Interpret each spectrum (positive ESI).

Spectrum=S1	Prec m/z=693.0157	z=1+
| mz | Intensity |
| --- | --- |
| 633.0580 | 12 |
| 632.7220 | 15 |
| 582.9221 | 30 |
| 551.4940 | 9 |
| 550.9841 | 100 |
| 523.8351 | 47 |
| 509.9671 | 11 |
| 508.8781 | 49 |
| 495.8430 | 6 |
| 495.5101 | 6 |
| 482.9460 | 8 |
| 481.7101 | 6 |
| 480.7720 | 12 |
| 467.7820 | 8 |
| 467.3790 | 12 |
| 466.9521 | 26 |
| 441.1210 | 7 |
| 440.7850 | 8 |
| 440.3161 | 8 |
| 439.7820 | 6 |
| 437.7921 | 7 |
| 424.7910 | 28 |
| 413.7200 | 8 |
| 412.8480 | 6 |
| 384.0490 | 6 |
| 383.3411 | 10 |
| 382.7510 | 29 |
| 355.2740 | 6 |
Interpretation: Likely inorganic or metal-containing ion. Estimated probability 0.65. RT = 1861 s

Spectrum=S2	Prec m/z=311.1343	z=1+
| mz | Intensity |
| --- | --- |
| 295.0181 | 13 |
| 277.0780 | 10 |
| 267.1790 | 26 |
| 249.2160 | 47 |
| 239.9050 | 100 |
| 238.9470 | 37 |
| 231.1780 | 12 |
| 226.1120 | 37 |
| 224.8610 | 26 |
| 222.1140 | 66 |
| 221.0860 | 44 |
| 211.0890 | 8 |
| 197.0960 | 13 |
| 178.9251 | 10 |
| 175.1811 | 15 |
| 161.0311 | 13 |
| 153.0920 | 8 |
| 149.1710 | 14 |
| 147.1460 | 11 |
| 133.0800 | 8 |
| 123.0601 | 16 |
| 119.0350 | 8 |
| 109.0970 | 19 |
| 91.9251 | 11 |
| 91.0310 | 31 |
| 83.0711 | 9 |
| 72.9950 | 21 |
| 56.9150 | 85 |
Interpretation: Likely siloxane background ion. A better scan would help confirm this. Estimated probability 0.93. RT = 1860 s

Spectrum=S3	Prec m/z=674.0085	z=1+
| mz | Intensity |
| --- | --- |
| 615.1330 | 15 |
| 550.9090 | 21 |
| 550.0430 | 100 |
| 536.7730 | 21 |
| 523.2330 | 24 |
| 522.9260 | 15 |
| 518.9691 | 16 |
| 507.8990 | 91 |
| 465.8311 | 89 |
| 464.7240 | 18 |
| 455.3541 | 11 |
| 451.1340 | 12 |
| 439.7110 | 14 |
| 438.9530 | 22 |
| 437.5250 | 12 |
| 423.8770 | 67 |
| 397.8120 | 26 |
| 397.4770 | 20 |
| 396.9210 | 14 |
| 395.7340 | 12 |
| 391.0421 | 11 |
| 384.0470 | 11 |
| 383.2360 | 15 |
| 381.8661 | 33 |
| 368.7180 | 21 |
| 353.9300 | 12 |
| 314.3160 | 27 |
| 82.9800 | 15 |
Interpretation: Likely inorganic or metal-containing ion. Estimated probability 0.65. RT = 1860 s

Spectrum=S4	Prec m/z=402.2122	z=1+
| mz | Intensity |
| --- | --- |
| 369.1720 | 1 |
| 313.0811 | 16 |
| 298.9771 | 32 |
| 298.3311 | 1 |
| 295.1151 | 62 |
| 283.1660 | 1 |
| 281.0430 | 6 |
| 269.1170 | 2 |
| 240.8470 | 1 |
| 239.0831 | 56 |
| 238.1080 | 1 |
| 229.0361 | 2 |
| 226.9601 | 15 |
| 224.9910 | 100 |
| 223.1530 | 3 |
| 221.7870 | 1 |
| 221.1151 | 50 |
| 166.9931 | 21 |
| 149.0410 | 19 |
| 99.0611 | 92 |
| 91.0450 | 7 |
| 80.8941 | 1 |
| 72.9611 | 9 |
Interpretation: Likely siloxane background ion. A better scan would help confirm this. Estimated probability 0.93. RT = 1860 s

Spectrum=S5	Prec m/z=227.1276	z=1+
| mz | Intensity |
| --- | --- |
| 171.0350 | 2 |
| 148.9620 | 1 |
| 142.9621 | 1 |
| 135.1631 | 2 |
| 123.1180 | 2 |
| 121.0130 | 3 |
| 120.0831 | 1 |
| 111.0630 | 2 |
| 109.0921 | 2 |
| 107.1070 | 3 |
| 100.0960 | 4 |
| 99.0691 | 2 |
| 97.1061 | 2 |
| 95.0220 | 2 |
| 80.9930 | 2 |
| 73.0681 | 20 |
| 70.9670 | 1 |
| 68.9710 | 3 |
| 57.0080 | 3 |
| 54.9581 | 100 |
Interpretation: Composition C12H19O4+; not identified further. A better scan would help confirm this. Much of the strong signal is not assigned to this ion. RT = 1859 s

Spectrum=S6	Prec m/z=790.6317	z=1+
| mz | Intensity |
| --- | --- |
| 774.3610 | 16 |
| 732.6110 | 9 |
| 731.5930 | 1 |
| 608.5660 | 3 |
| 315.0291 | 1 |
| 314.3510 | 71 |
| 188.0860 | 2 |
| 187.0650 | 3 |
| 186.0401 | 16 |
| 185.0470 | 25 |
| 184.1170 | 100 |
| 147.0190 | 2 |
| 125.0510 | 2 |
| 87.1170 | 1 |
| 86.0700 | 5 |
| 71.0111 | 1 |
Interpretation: Best ion formula, uncertain: C44H89NO8P+. Much of the strong signal is not assigned to this ion. RT = 1860 s

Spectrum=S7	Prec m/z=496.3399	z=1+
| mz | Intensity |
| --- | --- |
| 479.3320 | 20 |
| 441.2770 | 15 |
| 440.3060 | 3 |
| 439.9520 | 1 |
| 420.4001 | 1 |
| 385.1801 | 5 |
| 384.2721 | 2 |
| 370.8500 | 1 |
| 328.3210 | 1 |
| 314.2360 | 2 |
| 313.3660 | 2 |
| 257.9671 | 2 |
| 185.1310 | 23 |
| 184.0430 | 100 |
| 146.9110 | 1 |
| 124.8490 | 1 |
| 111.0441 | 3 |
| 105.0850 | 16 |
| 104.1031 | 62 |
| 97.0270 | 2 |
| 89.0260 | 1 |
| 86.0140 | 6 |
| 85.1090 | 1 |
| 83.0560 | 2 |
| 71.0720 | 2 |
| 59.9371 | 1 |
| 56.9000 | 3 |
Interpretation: Best ion formula, uncertain: C24H51NO7P+. Class: Glycerophospholipids. Estimated probability 0.85. RT = 1861 s.
Fragment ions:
- m/z 185.1310 C14H17+

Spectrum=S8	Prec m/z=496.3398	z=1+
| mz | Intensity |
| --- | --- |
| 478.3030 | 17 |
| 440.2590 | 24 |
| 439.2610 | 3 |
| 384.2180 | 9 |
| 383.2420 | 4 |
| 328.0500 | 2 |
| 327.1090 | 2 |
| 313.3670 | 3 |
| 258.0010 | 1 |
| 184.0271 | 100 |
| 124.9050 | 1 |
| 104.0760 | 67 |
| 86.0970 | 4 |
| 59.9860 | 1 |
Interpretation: Best ion formula, uncertain: C24H51NO7P+. A better scan would help confirm this. Estimated probability 0.83. RT = 1859 s.
Fragment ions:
- m/z 184.0271 C8H9O3P+•
- m/z 86.0970 C5H12N+

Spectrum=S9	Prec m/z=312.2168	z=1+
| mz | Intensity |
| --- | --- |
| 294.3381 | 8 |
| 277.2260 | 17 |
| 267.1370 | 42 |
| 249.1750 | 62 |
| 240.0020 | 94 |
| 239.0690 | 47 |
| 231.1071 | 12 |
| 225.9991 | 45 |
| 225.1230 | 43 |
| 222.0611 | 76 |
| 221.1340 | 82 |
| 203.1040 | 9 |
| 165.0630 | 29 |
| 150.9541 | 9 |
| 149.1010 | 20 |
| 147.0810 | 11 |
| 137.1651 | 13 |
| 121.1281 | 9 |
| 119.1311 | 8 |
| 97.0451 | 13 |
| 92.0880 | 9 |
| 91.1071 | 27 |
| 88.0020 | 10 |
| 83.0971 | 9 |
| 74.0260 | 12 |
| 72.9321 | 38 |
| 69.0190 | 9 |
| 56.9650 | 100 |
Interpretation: Best ion formula, uncertain: C17H30NO4+. Much of the strong signal is not assigned to this ion. RT = 1861 s

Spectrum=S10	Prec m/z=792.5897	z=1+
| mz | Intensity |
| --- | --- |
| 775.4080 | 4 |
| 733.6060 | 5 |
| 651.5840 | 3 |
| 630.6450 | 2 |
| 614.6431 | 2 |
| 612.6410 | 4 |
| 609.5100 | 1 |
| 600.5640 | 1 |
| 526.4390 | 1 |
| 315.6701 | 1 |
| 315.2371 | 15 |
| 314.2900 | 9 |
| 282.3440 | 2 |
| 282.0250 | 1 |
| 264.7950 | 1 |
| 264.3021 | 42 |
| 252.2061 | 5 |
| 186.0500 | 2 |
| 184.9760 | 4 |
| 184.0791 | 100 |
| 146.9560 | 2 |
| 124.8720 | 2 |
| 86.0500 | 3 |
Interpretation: Best ion formula, uncertain: C46H83NO7P+. Much of the strong signal is not assigned to this ion. RT = 1860 s

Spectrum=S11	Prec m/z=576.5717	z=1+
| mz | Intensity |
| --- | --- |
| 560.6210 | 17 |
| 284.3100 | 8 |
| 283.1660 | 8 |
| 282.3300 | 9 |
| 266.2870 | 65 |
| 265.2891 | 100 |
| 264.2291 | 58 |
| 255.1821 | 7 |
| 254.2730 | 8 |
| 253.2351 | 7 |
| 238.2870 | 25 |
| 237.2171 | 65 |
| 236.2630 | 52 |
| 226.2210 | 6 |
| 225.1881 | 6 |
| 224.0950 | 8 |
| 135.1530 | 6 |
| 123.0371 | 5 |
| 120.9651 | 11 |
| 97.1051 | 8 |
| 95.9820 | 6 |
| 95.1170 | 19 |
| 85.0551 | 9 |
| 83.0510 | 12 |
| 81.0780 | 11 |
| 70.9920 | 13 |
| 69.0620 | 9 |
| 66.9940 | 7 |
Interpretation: Best ion formula, uncertain: C38H74NO2+. Much of the strong signal is not assigned to this ion. RT = 1861 s

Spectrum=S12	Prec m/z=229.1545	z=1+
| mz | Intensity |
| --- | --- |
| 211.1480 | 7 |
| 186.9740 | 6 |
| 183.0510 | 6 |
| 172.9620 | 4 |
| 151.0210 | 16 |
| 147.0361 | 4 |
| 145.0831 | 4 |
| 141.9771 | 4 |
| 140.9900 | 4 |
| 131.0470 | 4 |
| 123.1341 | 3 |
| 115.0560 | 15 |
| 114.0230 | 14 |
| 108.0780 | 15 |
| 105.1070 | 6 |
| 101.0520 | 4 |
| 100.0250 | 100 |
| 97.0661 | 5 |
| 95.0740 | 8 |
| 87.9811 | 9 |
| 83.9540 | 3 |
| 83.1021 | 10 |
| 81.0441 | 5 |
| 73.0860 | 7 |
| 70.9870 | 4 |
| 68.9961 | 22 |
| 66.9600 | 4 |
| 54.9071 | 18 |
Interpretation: Best ion formula, uncertain: C11H21N2O3+. A better scan would help confirm this. Much of the strong signal is not assigned to this ion. RT = 1860 s

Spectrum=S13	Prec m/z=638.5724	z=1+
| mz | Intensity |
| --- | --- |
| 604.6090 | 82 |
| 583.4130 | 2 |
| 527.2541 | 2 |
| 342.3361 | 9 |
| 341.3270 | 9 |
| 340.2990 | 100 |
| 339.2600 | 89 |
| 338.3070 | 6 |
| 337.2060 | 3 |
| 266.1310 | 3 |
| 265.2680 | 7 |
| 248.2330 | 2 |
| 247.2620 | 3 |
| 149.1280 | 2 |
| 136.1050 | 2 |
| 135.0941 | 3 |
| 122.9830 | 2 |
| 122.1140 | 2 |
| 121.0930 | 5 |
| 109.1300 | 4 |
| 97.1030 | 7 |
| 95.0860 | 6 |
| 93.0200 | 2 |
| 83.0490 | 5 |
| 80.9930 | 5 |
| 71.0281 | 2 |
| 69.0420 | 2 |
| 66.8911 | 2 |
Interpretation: Best ion formula, uncertain: C39H76NO5+. Much of the strong signal is not assigned to this ion. RT = 1860 s

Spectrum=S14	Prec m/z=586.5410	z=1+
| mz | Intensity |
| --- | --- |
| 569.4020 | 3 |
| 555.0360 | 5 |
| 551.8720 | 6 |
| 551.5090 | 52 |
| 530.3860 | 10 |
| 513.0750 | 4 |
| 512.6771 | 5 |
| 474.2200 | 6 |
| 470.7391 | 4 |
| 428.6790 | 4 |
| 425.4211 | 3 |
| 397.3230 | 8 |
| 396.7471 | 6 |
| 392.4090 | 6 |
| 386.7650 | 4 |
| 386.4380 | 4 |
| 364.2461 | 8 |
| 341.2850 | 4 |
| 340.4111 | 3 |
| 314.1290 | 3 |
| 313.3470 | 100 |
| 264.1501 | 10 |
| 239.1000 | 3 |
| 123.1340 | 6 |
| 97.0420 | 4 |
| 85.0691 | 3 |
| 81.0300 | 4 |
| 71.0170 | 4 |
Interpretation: Best ion formula, uncertain: C35H72NO5+. RT = 1861 s

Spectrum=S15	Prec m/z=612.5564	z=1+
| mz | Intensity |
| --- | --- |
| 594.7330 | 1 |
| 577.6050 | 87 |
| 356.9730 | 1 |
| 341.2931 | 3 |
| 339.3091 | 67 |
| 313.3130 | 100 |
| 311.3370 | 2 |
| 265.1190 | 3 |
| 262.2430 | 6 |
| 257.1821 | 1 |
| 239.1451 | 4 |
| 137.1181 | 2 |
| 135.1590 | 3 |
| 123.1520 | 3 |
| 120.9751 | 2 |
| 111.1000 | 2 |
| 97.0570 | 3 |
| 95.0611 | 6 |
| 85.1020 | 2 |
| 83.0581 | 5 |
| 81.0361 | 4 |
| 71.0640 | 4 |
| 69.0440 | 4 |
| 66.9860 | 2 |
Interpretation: Best ion formula, uncertain: C37H74NO5+. A better scan would help confirm this. RT = 1859 s

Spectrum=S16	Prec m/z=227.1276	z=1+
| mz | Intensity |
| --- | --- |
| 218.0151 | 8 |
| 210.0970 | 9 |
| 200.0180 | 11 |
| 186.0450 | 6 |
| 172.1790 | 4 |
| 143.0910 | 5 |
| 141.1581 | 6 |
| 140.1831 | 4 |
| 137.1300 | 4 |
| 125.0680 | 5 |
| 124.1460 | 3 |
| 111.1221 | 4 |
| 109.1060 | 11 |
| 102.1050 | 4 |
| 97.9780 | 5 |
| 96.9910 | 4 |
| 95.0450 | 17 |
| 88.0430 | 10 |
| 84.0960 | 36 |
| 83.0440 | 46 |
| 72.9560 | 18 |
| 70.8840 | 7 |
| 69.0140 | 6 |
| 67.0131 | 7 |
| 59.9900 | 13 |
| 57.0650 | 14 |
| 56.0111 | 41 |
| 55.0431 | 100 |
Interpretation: Composition C12H19O4+; not identified further. A better scan would help confirm this. Much of the strong signal is not assigned to this ion. RT = 1861 s

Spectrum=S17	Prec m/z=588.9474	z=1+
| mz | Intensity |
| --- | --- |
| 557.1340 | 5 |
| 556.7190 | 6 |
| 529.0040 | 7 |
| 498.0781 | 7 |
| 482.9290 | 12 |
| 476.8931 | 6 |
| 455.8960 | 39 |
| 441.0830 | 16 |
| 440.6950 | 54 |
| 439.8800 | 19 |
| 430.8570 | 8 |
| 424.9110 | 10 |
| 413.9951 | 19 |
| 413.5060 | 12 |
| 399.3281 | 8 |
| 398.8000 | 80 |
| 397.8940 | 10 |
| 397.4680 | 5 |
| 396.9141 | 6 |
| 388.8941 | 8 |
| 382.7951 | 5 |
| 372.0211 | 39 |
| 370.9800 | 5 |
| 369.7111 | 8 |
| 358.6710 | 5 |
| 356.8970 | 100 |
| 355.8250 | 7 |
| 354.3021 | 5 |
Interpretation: Likely inorganic or metal-containing ion. Estimated probability 0.65. RT = 1859 s

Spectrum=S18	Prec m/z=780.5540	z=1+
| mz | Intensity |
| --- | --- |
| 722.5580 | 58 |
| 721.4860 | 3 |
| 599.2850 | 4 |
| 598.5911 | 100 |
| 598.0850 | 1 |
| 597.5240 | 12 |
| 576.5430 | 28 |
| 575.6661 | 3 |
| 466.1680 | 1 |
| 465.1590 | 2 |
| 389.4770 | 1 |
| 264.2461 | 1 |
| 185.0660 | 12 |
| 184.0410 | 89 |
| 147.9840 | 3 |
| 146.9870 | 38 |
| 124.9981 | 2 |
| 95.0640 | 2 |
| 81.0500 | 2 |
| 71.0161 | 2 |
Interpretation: Likely the lipid PC 36:5 (C44H78NO8P, [M+H]+). Estimated probability 0.79. RT = 1859 s.
Fragment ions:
- m/z 722.5580 C43H79O6P+•
- m/z 598.5911 C41H76NO+
- m/z 597.5240 C40H69O3+

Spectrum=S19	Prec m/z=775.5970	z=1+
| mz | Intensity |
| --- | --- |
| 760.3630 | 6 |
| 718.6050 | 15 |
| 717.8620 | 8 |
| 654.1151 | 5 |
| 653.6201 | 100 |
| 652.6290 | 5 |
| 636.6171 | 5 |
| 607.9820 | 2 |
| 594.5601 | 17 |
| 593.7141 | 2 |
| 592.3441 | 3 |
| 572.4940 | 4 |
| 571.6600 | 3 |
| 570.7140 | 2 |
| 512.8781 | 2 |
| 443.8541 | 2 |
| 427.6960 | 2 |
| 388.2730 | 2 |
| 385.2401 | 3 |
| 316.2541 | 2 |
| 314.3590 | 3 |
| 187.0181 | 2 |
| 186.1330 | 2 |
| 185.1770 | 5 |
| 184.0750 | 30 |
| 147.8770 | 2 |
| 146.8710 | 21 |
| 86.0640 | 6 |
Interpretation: Likely the lipid PC 34:2 (C42H80NO8P, [M+NH4]+). Estimated probability 0.74. RT = 1861 s.
Fragment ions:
- m/z 594.5601 C41H72NO+
- m/z 184.0750 C12H10NO+

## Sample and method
Sample origin: Homo sapiens
Acquired on: Orbitrap Eclipse
Method: MS/MS in quadrupole linear ion trap
Material: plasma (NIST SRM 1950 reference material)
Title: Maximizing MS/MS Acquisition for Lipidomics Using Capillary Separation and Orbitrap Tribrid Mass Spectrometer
